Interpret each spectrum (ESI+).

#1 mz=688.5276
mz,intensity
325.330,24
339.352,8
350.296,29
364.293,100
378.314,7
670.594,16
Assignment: Ion formula C38H75NO7P+; adduct and structure open. A better scan would help confirm this. Some main peaks are unassigned, so the spectrum may be mixed. RT = 3390 s

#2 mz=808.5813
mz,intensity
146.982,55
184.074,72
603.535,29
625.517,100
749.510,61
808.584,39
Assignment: Best ion formula, uncertain: C44H84NNaO8P+. Class: Glycerophospholipids. RT = 3422 s.
Peak formulas, by exact mass: 146.982 = C2H5NaO4P+ | 749.510 = C41H75NaO8P+ loss of C3H9N | 808.584 = precursor

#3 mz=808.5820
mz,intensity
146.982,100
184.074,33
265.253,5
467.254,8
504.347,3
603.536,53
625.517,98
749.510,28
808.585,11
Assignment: A weak lead: PC 36:2, C44H84NO8P, [M+Na]+. A better scan would help confirm this. RT = 3359 s.
Peak formulas, by exact mass: 146.982 = C2H5NaO4P+ | 265.253 = C18H33O+ | 467.254 = C23H41NaO6P+ | 603.536 = C39H71O4+ | 749.510 = C41H75NaO8P+ loss of C3H9N | 808.585 = precursor

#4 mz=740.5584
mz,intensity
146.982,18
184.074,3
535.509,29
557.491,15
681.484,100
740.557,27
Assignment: A weak lead: PC O-32:1, C40H80NO7P, [M+Na]+. RT = 3303 s.
Peak formulas, by exact mass: 146.982 = C2H5NaO4P+ | 535.509 = C35H67O3+ | 681.484 = C37H71NaO7P+ loss of C3H9N | 740.557 = precursor

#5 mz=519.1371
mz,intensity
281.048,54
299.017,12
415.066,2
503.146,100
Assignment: Reads as siloxane background ion. RT = 3333 s

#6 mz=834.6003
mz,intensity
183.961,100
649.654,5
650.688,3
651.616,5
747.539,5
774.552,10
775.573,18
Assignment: Best ion formula, uncertain: C48H85NO8P+. A better scan would help confirm this. Some main peaks are unassigned, so the spectrum may be mixed. RT = 3289 s

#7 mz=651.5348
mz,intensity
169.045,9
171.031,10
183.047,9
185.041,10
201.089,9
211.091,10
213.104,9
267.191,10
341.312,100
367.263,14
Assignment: Ion formula C43H71O4+; adduct and structure open. A better scan would help confirm this. Some main peaks are unassigned, so the spectrum may be mixed. RT = 3381 s

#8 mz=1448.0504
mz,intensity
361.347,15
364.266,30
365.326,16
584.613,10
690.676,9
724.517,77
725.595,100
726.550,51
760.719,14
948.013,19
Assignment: Best ion formula, uncertain: C82H149N2O14P2+. This ion alone may not settle the call. Some main peaks are unassigned, so the spectrum may be mixed. RT = 3327 s

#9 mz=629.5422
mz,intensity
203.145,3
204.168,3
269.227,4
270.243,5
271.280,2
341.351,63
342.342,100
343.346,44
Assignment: Best ion formula, uncertain: C41H71O4+. What was isolated is the M+2 isotope of that ion. RT = 3415 s

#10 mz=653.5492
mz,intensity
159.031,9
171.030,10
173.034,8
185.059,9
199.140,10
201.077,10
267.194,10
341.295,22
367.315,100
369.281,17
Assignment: Ion formula C43H73O4+; adduct and structure open. A better scan would help confirm this. Some main peaks are unassigned, so the spectrum may be mixed. RT = 3425 s

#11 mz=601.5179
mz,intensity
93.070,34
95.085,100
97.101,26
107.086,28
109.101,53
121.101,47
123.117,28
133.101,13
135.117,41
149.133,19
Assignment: Likely formula C39H70O5 ([M+H-H2O]+, ion C39H69O4+). RT = 3266 s.
Peak formulas, by exact mass: 93.070 = C7H9+ | 95.085 = C7H11+ | 97.101 = C7H13+ | 107.086 = C8H11+ | 109.101 = C8H13+ | 121.101 = C9H13+ | 123.117 = C9H15+ | 133.101 = C10H13+ | 135.117 = C10H15+ | 149.133 = C11H17+

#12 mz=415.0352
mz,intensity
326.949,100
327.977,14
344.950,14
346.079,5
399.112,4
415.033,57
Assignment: Reads as inorganic or metal-containing ion. RT = 3330 s

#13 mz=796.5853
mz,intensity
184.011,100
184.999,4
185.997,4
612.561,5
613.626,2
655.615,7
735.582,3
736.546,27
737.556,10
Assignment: Best ion formula, uncertain: C45H83NO8P+. A better scan would help confirm this. Some main peaks are unassigned, so the spectrum may be mixed. RT = 3287 s

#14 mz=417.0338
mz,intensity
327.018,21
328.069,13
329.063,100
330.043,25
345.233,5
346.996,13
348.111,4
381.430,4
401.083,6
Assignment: Reads as inorganic or metal-containing ion. A better scan would help confirm this. RT = 3338 s

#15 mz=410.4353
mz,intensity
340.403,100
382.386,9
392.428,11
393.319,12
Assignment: Best ion formula, uncertain: C27H56NO+. A better scan would help confirm this. RT = 3238 s

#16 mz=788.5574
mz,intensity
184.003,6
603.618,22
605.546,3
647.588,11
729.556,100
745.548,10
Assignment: Probably PC O-36:5, C44H80NO7P, as [M+Na]+. A better scan would help confirm this. RT = 3298 s.
Peak formulas, by exact mass: 729.556 = C43H79NaO5P+ loss of CHNO2 | 745.548 = C43H79NaO6P+ loss of HNCO

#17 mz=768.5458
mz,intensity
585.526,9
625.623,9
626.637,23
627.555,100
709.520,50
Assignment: Best ion formula, uncertain: C43H77NO8P+. What was isolated is the M+2 isotope of that ion. RT = 3248 s

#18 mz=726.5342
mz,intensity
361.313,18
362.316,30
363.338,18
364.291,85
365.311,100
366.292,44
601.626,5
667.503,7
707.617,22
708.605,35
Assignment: Best ion formula, uncertain: C41H75NO7P+. What was isolated is the M+2 isotope of that ion. RT = 3320 s

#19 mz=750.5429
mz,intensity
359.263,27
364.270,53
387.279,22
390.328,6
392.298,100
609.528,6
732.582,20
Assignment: Best ion formula, uncertain: C43H77NO7P+. RT = 3401 s

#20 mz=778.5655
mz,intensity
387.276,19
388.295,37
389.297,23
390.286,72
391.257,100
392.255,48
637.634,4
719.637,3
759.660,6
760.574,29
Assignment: Best ion formula, uncertain: C45H79NO7P+. What was isolated is the M+2 isotope of that ion. RT = 3364 s

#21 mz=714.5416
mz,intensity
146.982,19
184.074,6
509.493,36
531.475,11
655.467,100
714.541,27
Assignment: Probably PC O-30:0, C38H78NO7P, as [M+Na]+. RT = 3272 s.
Peak formulas, by exact mass: 146.982 = C2H5NaO4P+ | 509.493 = C33H65O3+ | 531.475 = C33H64NaO3+ | 655.467 = C35H69NaO7P+ loss of C3H9N | 714.541 = precursor

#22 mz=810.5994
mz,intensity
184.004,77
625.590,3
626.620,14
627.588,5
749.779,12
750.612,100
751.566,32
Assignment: Best ion formula, uncertain: C46H85NO8P+. RT = 3378 s

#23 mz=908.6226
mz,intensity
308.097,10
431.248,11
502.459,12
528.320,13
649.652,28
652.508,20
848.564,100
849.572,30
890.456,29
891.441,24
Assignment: Best ion formula, uncertain: C47H91NO13P+. A better scan would help confirm this. RT = 3266 s.
Peak formulas, by exact mass: 308.097 = C11H18NO9+ | 528.320 = C28H49O7P+• | 652.508 = C38H71NO5P+ | 848.564 = C44H83NO12P+ loss of C3H8O | 849.572 = C44H84NO12P+•

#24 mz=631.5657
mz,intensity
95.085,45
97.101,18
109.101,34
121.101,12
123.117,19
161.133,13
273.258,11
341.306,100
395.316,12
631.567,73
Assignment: Likely formula C41H76O5 ([M+H-H2O]+, ion C41H75O4+). Class: Glycerolipids. RT = 3259 s.
Peak formulas, by exact mass: 95.085 = C7H11+ | 97.101 = C7H13+ | 109.101 = C8H13+ | 121.101 = C9H13+ | 123.117 = C9H15+ | 161.133 = C12H17+ | 273.258 = C20H33+ | 341.306 = C21H41O3+ | 395.316 = C24H43O4+ | 631.567 = precursor

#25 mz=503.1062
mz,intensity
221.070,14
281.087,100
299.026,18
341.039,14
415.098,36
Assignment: Reads as siloxane background ion. A better scan would help confirm this. RT = 3333 s

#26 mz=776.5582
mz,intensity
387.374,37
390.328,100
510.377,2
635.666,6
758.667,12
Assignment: A weak lead: PE O-40:7, C45H78NO7P, [M+H]+. A better scan would help confirm this. RT = 3363 s

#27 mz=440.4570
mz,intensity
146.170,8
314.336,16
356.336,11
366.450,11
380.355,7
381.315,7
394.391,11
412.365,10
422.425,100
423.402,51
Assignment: Best ion formula, uncertain: C27H58N3O+. A better scan would help confirm this. RT = 3302 s

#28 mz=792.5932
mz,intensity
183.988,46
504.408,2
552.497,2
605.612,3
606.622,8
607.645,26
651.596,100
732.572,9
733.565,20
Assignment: Best ion formula, uncertain: C46H83NO7P+. A better scan would help confirm this. RT = 3362 s.
Peak formulas, by exact mass: 732.572 = C44H79NO5P+ loss of C2H4O2

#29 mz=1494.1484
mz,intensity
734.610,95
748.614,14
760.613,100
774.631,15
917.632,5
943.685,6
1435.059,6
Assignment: Best ion formula, uncertain: C80H164N2NaO16P2+. This ion alone may not settle the call. Some main peaks are unassigned, so the spectrum may be mixed. RT = 3312 s

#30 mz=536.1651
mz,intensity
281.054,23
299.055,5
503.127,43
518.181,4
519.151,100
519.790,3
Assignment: Reads as siloxane background ion. A better scan would help confirm this. RT = 3326 s

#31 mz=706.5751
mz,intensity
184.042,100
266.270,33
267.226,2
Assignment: Best ion formula, uncertain: C39H81NO7P+. A better scan would help confirm this. RT = 3337 s

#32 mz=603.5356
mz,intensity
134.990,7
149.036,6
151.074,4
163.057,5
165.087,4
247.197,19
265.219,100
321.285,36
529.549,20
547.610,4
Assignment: Ion formula C39H71O4+; adduct and structure open. A better scan would help confirm this. RT = 3386 s

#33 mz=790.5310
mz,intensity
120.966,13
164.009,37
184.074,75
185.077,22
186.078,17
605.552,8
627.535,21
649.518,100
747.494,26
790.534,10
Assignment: Best ion formula, uncertain: C43H78NNaO8P+. RT = 3418 s.
Peak formulas, by exact mass: 164.009 = C2H8NNaO4P+ | 605.552 = C39H73O4+ | 747.494 = C41H73NaO8P+ loss of C2H5N | 790.534 = precursor

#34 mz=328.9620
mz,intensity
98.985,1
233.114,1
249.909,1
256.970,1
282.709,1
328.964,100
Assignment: Reads as inorganic or metal-containing ion. RT = 3337 s

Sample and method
Source: Homo sapiens
Mass spectrometer: LTQ Orbitrap Velos
Study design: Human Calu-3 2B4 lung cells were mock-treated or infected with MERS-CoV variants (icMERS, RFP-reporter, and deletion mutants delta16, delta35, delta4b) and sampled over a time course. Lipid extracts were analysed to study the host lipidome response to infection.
Time: 0 hours
Material: Calu-3 2B4 cells
Method: lipidomics, positive mode
Treatment: MERS-CoV delta16 mutant infection
Study: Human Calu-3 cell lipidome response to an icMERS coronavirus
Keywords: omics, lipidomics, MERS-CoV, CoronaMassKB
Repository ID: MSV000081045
